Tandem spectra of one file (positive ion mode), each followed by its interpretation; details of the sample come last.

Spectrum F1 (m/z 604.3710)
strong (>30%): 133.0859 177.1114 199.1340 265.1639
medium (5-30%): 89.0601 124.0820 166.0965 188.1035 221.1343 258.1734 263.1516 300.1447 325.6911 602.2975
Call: By mass alone: 166.0965 C8H12N3O+, 89.0601 C4H9O2+. Often a marker: 89.0601 (polyethylene glycol unit); isomers are possible. Retention 4.1 min.

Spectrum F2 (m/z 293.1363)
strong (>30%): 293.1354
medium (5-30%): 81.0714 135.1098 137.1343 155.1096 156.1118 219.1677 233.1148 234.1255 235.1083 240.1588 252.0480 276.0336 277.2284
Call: Best ion formula, uncertain: C14H22NaO5+. Retention 4.2 min.

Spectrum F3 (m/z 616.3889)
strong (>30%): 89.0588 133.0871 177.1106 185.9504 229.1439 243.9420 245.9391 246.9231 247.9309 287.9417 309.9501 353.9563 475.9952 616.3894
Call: Best ion formula, uncertain: C28H58NO13+. This scan alone may not settle the call. Some main peaks are unassigned, so the spectrum may be mixed. Retention 4.1 min.

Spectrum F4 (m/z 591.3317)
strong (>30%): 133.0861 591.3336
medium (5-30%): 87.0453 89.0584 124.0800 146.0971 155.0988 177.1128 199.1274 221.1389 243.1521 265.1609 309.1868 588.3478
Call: By mass alone: 146.0971 C10H12N+. Retention 4.1 min.

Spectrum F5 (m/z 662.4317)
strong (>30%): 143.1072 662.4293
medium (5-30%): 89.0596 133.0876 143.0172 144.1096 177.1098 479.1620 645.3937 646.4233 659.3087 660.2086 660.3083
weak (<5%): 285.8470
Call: Best ion formula, uncertain: C30H64NO14+. Retention 4.4 min.
Peak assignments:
  662.4293 C30H64NO14+ precursor
  143.1072 C8H15O2+
  89.0596 C4H9O2+

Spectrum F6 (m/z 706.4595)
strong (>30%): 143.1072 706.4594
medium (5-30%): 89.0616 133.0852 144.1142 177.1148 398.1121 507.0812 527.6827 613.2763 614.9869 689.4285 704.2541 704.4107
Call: Best ion formula, uncertain: C32H68NO15+. This scan alone may not settle the call. Retention 4.4 min.
Peak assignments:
  706.4594 C32H68NO15+ precursor
  689.4285 C32H65O15+ (loss of NH3)
  398.1121 C10H24NO15+
  143.1072 C8H15O2+

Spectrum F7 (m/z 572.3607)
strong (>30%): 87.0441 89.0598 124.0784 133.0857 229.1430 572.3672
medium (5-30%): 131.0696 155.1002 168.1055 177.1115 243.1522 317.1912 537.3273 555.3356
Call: Best ion formula, uncertain: C26H54NO12+. This scan alone may not settle the call. Retention 4.1 min.
Peak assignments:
  572.3672 C26H54NO12+ precursor
  555.3356 C26H51O12+ (loss of NH3)
  537.3273 C26H49O11+ (loss of H2O + NH3)
  229.1430 C12H21O4+
  131.0696 C6H11O3+
  89.0598 C4H9O2+
  87.0441 C4H7O2+

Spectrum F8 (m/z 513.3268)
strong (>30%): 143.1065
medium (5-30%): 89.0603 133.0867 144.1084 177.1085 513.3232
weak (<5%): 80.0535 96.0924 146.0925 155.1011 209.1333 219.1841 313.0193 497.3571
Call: [M+H]+ of C24H48O11; best candidate, uncertain: CCCCCC(=O)OCCOCCOCCOCCOCCOCCOCCOCCOCCO. This scan alone may not settle the call. Retention 4.3 min.
Peak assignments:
  513.3232 C24H49O11+ precursor
  143.1065 C8H15O2+
  89.0603 C4H9O2+
Structure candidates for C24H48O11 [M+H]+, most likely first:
  0.58 CCCCCC(=O)OCCOCCOCCOCCOCCOCCOCCOCCOCCO
  0.42 none of these

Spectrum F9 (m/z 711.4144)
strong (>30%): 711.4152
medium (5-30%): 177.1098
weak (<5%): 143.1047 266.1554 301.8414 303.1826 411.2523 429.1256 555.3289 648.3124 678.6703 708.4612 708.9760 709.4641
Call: Best ion formula, uncertain: C32H64NaO15+. This ion alone may not settle the call. Retention 4.4 min.

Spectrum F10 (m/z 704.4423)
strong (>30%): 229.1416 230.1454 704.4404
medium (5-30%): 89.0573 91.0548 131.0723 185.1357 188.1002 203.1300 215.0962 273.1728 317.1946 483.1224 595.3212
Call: Composition C32H66NO15+; not identified further. This scan alone may not settle the call. Retention 4.2 min.
Peak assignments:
  704.4404 C32H66NO15+ precursor
  317.1946 C16H29O6+
  273.1728 C17H23NO2+•
  229.1416 C12H21O4+
  203.1300 C13H17NO+•
  91.0548 C7H7+

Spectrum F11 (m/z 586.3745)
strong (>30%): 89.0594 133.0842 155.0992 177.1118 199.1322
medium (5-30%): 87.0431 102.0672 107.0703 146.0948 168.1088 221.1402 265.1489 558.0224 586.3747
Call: By mass alone: 107.0703 C4H11O3+, 89.0594 C4H9O2+, 87.0431 C4H7O2+. Often a marker: 89.0594 (polyethylene glycol unit); isomers are possible. Retention 4.1 min.

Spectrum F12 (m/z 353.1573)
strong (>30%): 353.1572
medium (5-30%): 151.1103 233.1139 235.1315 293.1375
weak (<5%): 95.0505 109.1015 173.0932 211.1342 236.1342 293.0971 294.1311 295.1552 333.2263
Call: Best ion formula, uncertain: C16H26NaO7+. Retention 4.2 min.
Peak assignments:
  353.1572 C16H26NaO7+ precursor
  295.1552 C16H23O5+ (loss of H3NaO2)
  293.1375 C16H21O5+ (loss of H5NaO2)
  293.0971 C13H18NaO6+ (loss of C3H8O)
  233.1139 C12H18NaO3+
  173.0932 C10H14NaO+
  109.1015 C8H13+

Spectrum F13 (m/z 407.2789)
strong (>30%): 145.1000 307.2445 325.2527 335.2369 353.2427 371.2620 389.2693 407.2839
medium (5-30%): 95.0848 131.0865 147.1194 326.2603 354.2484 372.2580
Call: Composition C24H39O5+; not identified further. Retention 4.3 min.

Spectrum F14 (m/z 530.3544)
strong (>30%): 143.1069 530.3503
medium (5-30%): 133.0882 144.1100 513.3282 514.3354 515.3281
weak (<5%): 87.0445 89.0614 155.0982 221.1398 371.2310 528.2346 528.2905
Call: [M+NH4]+ of C24H48O11; best candidate, uncertain: CCCCCC(=O)OCCOCCOCCOCCOCCOCCOCCOCCOCCO. Retention 4.3 min.
Peak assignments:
  530.3503 C24H52NO11+ precursor
  513.3282 C24H49O11+ (loss of NH3)
  143.1069 C8H15O2+
Structure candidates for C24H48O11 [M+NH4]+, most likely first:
  0.70 CCCCCC(=O)OCCOCCOCCOCCOCCOCCOCCOCCOCCO
  0.30 none of these

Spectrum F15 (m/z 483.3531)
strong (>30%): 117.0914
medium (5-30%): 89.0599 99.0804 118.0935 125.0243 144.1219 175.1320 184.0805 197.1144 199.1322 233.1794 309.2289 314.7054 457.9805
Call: [M+H]+ of C24H50O9, probably PPG (8), CC(O)COC(C)COC(C)COC(C)COC(C)COC(C)COC(C)COC(C)CO. Retention 4.3 min.
Peak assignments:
  199.1322 C11H19O3+
  175.1320 C9H19O3+
  117.0914 C6H13O2+
  99.0804 C6H11O+
  89.0599 C4H9O2+ from *COC(C)CO
Structure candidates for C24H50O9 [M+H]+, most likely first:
  0.83 PPG (8), CC(O)COC(C)COC(C)COC(C)COC(C)COC(C)COC(C)COC(C)CO
  0.04 CC(O)COC(C)COC(C)COC(C)COCC(C)OCC(C)OCC(C)OCC(C)O
  0.13 none of these

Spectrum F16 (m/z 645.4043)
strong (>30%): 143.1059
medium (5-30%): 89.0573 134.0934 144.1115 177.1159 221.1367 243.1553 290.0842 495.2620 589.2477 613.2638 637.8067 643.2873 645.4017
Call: Composition C30H61O14+; not identified further. This scan alone may not settle the call. Retention 4.4 min.
Peak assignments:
  645.4017 C30H61O14+ precursor
  221.1367 C10H21O5+
  143.1059 C8H15O2+

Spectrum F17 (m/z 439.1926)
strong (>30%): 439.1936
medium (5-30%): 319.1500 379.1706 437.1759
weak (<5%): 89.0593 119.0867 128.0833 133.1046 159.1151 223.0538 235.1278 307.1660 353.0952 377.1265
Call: Best ion formula, uncertain: C20H32NaO9+. This scan alone may not settle the call. Retention 4.3 min.

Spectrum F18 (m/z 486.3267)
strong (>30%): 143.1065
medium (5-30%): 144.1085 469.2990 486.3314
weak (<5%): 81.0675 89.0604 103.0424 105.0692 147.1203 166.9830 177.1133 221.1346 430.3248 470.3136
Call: Best ion formula, uncertain: C22H48NO10+. This ion alone may not settle the call. Retention 4.2 min.
Peak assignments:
  486.3314 C22H48NO10+ precursor
  469.2990 C22H45O10+ (loss of NH3)
  143.1065 C8H15O2+

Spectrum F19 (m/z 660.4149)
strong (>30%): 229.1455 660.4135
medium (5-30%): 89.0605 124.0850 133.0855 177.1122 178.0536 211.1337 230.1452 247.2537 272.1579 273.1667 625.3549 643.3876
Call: Composition C30H62NO14+; not identified further. This scan alone may not settle the call. Retention 4.1 min.
Peak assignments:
  660.4135 C30H62NO14+ precursor
  643.3876 C30H59O14+ (loss of NH3)
  229.1455 C15H19NO+•
  211.1337 C12H19O3+
  89.0605 C4H9O2+

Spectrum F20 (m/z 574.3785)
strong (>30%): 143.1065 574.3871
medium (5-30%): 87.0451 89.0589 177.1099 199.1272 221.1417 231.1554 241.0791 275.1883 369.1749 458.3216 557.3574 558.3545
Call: [M+NH4]+ of C26H52O12; best candidate, uncertain: CCCCCC(=O)OCCOCCOCCOCCOCCOCCOCCOCCOCCOCCO. Retention 4.3 min.
Peak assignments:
  143.1065 C8H15O2+
  89.0589 C4H9O2+
Structure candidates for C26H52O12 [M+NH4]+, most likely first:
  0.64 CCCCCC(=O)OCCOCCOCCOCCOCCOCCOCCOCCOCCOCCO
  0.04 CCC(C)(C)C(=O)OCCOCCOCCOCCOCCOCCOCCOCCOCCOCCO
  0.32 none of these

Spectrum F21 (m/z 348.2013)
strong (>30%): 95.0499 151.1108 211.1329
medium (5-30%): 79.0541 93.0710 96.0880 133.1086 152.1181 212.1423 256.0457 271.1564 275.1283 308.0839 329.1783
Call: Best ion formula, uncertain: C16H30NO7+. Retention 4.2 min.
Peak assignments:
  212.1423 C15H18N+
  211.1329 C12H19O3+
  151.1108 C10H15O+
  95.0499 C6H7O+
  79.0541 C6H7+
Structure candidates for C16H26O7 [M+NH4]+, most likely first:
  0.14 Picrocrocin, CC1=C(C=O)C(C)(C)CC(OC2OC(CO)C(O)C(O)C2O)C1
  0.04 Schizonepetoside C, CC(COC1OC(CO)C(O)C(O)C1O)=C1CCC(C)CC1=O
  0.03 CCCC1(CCOC(C)=O)CC(OC(C)=O)C(COC(C)=O)O1
  0.03 2-(3,4-diacetyloxy-6-ethyl-5-methyloxan-2-yl)ethyl acetate, CCC1OC(CCOC(C)=O)C(OC(C)=O)C(OC(C)=O)C1C
  0.76 none of these

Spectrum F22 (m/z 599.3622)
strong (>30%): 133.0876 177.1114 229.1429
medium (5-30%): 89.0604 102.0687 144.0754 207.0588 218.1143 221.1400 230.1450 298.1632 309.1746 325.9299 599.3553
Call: Best ion formula, uncertain: C28H55O13+. This scan alone may not settle the call. Retention 4.1 min.

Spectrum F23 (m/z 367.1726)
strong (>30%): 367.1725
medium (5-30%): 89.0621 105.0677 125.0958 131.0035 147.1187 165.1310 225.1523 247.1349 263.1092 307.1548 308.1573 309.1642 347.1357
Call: No confident match or formula. Retention 4.4 min.

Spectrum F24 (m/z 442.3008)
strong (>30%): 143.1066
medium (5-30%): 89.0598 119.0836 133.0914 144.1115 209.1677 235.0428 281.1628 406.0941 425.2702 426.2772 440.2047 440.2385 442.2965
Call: [M+NH4]+ of C20H40O9, probably CCCCCC(=O)OCCOCCOCCOCCOCCOCCOCCO. This scan alone may not settle the call. Retention 4.2 min.
Peak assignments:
  442.2965 C20H44NO9+ precursor
  143.1066 C8H15O2+ from *CCOC(=O)CCCCC
  89.0598 C4H9O2+ from *CCOCCO
Structure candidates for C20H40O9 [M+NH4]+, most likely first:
  0.70 CCCCCC(=O)OCCOCCOCCOCCOCCOCCOCCO
  0.30 none of these

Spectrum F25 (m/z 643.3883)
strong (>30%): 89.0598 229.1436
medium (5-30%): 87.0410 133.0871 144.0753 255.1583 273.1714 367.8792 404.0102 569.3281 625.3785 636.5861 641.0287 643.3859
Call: Best ion formula, uncertain: C30H59O14+. Retention 4.1 min.

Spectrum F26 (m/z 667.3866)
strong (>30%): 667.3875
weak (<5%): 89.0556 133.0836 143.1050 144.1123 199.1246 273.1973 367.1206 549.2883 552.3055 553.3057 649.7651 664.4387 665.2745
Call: Best ion formula, uncertain: C30H60NaO14+. This ion alone may not settle the call. Retention 4.4 min.

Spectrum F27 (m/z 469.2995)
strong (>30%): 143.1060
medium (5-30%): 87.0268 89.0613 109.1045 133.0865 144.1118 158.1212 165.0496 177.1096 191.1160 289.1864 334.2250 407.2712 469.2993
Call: Composition C22H45O10+; not identified further. This scan alone may not settle the call. Retention 4.2 min.
Peak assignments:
  469.2993 C22H45O10+ precursor
  143.1060 C8H15O2+

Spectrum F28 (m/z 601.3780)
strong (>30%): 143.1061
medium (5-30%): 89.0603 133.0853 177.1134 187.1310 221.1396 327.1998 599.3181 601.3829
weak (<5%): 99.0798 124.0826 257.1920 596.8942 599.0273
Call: Best ion formula, uncertain: C28H57O13+. This scan alone may not settle the call. Retention 4.3 min.
Peak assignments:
  601.3829 C28H57O13+ precursor
  327.1998 C14H31O8+
  143.1061 C8H15O2+
  89.0603 C4H9O2+
Structure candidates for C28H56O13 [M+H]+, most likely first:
  0.11 CCC(C)(C)C(=O)OCCOCCOCCOCCOCCOCCOCCOCCOCCOCCOCCO
  0.03 CCCCCC(=O)OCCOCCOCCOCCOCCOCCOCCOCCOCCOCCOCCO
  0.86 none of these

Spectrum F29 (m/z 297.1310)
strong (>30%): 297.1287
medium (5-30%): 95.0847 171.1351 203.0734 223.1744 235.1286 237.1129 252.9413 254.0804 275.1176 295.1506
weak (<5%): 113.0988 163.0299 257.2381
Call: Composition C13H22NaO6+; not identified further. This scan alone may not settle the call. Retention 4.3 min.

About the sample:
Organism or sample type: Homo sapiens
MS platform: maXis impact HD
Method: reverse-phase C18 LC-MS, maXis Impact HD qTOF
Extract: 90% ethanol-water
Material: stool (fecal swab)
Project: American Gut Phase 1 - Metabolomics
